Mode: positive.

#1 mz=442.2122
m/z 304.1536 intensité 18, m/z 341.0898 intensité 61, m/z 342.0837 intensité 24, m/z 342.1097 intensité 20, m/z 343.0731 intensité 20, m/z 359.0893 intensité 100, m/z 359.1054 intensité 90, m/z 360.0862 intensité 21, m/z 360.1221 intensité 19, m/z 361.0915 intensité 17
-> No annotation. RT = 4.5 min

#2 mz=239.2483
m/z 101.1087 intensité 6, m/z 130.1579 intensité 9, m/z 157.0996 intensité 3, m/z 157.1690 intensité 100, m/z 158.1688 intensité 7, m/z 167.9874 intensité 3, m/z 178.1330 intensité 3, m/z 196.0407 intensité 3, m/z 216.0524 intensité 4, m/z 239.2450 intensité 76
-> Low-mass fragments fit 157.1690 C9H21N2+, 130.1579 C8H20N+. Ranked ion formulas (unconfirmed): C15H31N2+ 0.22. RT = 4.6 min

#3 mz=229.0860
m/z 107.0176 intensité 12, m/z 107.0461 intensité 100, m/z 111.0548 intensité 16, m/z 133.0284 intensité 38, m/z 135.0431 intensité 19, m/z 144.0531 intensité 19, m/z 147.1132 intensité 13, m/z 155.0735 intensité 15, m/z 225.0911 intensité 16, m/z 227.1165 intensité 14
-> Ion C14H13O3+, likely [M+H]+ of C14H12O3; structure open. Some main peaks are unassigned, so the spectrum may be mixed. RT = 4.6 min

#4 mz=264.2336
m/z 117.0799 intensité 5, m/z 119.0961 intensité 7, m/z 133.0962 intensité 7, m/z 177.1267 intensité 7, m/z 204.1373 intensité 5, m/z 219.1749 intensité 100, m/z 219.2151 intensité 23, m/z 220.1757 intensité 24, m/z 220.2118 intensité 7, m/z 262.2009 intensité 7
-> Neutral losses: C2H7N to 219.1749. RT = 4.7 min

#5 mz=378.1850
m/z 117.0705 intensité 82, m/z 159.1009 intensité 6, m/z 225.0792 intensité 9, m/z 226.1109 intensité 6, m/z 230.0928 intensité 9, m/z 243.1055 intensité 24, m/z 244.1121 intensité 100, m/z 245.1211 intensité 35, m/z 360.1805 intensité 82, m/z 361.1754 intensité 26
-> Low-mass fragments fit 117.0705 C9H9+. RT = 4.7 min

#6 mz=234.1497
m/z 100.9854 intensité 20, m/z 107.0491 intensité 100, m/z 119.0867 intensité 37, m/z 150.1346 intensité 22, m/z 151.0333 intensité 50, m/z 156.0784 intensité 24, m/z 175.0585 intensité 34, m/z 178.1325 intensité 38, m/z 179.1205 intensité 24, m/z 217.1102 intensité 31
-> Best ion formula, uncertain: C14H20NO2+. Some main peaks are unassigned, so the spectrum may be mixed. RT = 4.7 min

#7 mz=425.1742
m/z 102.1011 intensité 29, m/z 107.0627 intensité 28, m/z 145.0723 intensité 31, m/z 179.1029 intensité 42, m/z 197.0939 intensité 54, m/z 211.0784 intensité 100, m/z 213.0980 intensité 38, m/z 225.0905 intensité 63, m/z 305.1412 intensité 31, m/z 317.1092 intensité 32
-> Low-mass fragments fit 102.1011 C4H12N3+. RT = 4.7 min

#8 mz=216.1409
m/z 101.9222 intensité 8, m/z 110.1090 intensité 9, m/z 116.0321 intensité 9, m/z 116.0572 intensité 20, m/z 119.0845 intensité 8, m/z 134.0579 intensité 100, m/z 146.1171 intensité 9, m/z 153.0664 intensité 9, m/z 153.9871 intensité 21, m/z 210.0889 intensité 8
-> Best ion formula, uncertain: C11H22NOS+. Some main peaks are unassigned, so the spectrum may be mixed. RT = 4.8 min

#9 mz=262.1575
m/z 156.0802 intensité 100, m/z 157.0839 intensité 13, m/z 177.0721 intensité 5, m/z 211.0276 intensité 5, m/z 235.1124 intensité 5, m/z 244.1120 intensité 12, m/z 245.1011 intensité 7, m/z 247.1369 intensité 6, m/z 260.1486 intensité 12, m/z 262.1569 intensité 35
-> Best ion formula, uncertain: C19H20N+. RT = 4.8 min.
Peak assignments: 156.0802 C11H10N+; 262.1569 C19H20N+ precursor

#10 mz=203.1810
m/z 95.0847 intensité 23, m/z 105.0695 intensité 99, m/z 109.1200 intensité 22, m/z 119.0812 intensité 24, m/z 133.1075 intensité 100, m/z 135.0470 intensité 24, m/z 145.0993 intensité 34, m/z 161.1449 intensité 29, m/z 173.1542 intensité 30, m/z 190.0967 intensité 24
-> No annotation. RT = 4.9 min

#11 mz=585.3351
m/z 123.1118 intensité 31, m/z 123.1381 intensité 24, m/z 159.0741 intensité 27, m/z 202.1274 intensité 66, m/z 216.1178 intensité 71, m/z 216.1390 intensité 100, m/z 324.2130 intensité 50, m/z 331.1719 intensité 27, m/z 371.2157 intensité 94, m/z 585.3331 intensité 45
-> Unknown. RT = 4.9 min

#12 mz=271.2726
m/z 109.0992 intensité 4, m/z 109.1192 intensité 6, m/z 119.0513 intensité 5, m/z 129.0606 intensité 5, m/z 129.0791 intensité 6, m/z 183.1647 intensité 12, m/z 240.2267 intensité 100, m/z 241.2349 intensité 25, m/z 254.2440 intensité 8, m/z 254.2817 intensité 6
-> Best ion formula, uncertain: C16H35N2O+. A better scan would help confirm this. Some main peaks are unassigned, so the spectrum may be mixed. RT = 4.9 min

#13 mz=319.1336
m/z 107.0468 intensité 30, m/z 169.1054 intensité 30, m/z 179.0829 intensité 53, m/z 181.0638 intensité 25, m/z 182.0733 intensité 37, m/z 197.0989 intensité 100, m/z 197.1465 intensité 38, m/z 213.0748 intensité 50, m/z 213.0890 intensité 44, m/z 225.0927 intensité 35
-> Not annotated. RT = 4.9 min

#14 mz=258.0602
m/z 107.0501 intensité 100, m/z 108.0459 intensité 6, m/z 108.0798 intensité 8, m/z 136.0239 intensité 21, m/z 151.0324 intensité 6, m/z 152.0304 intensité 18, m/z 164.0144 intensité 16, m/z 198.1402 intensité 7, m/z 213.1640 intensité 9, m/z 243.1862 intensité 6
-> Low-mass fragments fit 107.0501 C7H7O+. Ranked ion formulas (unconfirmed): C8H11F3NO5+ 0.15. RT = 4.9 min

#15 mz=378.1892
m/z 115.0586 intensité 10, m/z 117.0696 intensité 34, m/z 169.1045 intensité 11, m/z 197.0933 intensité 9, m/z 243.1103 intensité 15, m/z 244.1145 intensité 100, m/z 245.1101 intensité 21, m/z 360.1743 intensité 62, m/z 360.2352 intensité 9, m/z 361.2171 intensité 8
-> Low-mass fragments fit 117.0696 C9H9+. RT = 5.0 min

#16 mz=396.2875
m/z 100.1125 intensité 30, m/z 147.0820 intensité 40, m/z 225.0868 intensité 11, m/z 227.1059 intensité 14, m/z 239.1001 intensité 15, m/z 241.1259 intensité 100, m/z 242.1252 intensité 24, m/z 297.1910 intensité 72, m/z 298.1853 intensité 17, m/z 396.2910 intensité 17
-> Best ion formula, uncertain: C26H38NO2+. A better scan would help confirm this. Some main peaks are unassigned, so the spectrum may be mixed. RT = 5.1 min

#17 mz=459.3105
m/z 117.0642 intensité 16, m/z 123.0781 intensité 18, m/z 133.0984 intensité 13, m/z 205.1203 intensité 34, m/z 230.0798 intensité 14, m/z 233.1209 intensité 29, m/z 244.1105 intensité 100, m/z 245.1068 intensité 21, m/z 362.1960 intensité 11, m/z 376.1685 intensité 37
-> Unknown. RT = 5.2 min

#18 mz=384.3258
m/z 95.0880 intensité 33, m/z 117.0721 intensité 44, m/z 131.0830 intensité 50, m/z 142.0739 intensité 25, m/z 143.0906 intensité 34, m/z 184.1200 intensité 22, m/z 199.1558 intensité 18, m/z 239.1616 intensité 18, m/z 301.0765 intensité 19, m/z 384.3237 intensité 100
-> Not annotated. RT = 5.2 min

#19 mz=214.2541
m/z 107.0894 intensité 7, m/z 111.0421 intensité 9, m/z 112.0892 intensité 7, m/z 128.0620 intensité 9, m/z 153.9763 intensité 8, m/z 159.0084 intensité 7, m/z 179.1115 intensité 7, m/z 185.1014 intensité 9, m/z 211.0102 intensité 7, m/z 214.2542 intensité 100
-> Best ion formula, uncertain: C14H32N+. A better scan would help confirm this. RT = 5.2 min

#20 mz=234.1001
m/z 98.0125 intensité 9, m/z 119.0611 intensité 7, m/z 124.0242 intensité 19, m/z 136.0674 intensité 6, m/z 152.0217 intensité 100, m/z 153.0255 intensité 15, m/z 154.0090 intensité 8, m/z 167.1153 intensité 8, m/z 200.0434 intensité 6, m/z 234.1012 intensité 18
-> [M+H]+ of C9H16ClN3O2; best candidate, uncertain: lomustine, O=NN(CCCl)C(=O)NC1CCCCC1. RT = 5.2 min.
Ranked candidates for C9H16ClN3O2 [M+H]+: lomustine, O=NN(CCCl)C(=O)NC1CCCCC1 62%; other 38%
Peak assignments: 152.0217 C3H7ClN3O2+; 234.1012 C9H17ClN3O2+ precursor

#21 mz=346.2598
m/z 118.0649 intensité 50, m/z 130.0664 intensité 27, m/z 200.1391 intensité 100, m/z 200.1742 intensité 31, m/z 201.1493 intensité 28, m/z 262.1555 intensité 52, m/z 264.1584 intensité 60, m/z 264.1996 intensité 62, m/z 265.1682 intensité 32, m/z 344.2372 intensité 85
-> Low-mass fragments fit 118.0649 C8H8N+. RT = 5.2 min

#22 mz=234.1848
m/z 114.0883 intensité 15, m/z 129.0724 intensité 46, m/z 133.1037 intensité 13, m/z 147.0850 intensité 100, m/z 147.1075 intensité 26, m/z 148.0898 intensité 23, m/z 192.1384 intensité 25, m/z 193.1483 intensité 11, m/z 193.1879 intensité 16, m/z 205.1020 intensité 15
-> Ion C15H24NO+, likely [M+H]+ of C15H23NO; structure open. Some main peaks are unassigned, so the spectrum may be mixed. RT = 5.3 min

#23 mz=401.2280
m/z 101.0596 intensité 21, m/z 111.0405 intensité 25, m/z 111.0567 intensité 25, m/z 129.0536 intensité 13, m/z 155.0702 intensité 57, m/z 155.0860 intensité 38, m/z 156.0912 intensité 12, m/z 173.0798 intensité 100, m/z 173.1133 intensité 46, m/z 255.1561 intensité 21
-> Low-mass fragments fit 155.0860 C12H11+. RT = 5.5 min

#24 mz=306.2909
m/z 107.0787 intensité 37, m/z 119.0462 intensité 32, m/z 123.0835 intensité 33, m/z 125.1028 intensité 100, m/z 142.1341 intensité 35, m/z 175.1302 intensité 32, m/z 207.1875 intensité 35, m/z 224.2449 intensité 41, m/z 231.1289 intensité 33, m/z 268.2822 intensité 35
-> Best ion formula, uncertain: C19H36N3+. A better scan would help confirm this. RT = 5.6 min

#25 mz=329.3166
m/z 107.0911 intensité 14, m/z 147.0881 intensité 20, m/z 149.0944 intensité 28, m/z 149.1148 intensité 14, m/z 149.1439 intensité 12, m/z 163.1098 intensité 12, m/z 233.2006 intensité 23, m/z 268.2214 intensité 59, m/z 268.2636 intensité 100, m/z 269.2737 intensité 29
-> Ion formula C19H41N2O2+; adduct and structure open. A better scan would help confirm this. Some main peaks are unassigned, so the spectrum may be mixed. RT = 5.6 min

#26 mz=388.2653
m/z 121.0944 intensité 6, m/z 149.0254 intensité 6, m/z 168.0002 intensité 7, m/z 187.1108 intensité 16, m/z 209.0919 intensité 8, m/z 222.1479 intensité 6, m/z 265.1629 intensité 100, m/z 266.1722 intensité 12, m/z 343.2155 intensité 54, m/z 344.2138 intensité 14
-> Best ion formula, uncertain: C27H34NO+. A better scan would help confirm this. Some main peaks are unassigned, so the spectrum may be mixed. RT = 5.6 min

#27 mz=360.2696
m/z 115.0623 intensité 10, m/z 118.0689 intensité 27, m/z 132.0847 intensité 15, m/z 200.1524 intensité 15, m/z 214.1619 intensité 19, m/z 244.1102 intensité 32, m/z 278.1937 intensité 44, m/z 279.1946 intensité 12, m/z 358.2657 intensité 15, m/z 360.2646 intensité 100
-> Best ion formula, uncertain: C26H34N+. A better scan would help confirm this. RT = 5.6 min

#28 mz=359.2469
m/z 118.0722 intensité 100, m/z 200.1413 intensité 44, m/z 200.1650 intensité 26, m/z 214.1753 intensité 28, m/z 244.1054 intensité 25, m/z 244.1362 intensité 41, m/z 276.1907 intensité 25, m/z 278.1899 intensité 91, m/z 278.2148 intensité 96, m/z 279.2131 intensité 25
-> Unknown. RT = 5.6 min

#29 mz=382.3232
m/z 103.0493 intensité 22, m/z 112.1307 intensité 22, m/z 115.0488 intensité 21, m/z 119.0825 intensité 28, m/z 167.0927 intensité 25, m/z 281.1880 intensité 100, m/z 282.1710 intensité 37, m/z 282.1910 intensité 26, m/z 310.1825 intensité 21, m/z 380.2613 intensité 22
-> Low-mass fragments fit 115.0488 C4H7N2O2+, 103.0493 C3H7N2O2+. RT = 5.6 min

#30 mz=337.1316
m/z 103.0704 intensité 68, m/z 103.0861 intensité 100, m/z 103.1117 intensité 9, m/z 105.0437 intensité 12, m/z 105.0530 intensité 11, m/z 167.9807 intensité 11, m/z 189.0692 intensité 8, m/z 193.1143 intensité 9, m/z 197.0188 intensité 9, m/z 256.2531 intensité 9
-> Low-mass fragments fit 105.0530 C4H9O3+, 103.1117 C6H15O+, 103.0861 C4H11N2O+. RT = 5.6 min

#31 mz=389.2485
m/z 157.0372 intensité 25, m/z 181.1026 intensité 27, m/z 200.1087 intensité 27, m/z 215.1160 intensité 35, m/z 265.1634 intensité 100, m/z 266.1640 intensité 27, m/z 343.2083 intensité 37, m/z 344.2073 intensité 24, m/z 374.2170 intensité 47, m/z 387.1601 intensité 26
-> Neutral losses: C2H6O to 343.2083. RT = 5.7 min

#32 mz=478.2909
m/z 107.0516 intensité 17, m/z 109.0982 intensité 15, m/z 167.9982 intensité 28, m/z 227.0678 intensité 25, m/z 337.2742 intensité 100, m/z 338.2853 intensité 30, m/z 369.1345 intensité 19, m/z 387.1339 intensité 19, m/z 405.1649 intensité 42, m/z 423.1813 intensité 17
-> Best ion formula, uncertain: C23H45NO7P+. RT = 5.7 min

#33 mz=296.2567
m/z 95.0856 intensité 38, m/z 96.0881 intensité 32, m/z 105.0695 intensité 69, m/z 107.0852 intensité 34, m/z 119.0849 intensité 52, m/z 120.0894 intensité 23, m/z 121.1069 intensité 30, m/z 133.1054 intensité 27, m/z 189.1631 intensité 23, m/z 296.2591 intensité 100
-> Low-mass fragments fit 107.0852 C8H11+, 95.0856 C7H11+. Ranked ion formulas (unconfirmed): C18H34NO2+ 0.18. RT = 5.9 min

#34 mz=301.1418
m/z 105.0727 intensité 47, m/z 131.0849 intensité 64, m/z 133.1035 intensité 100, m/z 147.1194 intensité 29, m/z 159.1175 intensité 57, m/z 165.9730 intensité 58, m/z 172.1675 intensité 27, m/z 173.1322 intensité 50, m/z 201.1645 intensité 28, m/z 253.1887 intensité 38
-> Best ion formula, uncertain: C16H22NaO4+. This ion alone may not settle the call. Some main peaks are unassigned, so the spectrum may be mixed. RT = 6.5 min

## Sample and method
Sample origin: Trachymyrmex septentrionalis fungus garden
Mass spectrometer: maXis
Study design: Fungus gardens of the ant Trachymyrmex septentrionalis were extracted and profiled by LC-MS/MS for metabolomics. Samples are numbered fungus garden extracts with no explicit treatment groups, alongside methanol blanks and standard mixes.
This injection: material: fungus garden; extract: DCM:MeOH 2:1; method: C18 UHPLC, maXis Q-TOF ESI
Study: 20180213 NSF FGA metadata MassIVE
